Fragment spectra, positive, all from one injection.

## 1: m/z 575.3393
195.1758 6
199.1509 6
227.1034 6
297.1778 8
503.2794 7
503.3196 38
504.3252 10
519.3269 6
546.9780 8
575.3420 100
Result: Unknown. Eluted at 4.8 min.

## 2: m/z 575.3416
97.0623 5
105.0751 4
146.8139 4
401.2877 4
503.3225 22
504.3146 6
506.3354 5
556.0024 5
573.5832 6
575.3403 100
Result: Unassigned. Eluted at 4.8 min.

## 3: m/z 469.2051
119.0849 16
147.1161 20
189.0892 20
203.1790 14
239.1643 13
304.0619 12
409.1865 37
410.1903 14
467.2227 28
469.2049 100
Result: Composition C21H34NaO10+; not identified further. A better scan would help confirm this. Eluted at 4.8 min.

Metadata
Organism or sample type: Homo sapiens
Acquired on: maXis impact HD
Preparation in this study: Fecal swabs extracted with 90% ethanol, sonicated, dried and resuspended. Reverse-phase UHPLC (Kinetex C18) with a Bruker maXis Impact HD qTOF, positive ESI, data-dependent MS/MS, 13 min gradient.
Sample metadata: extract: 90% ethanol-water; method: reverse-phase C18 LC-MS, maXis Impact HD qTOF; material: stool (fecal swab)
Data set: American Gut Phase 1 - Metabolomics
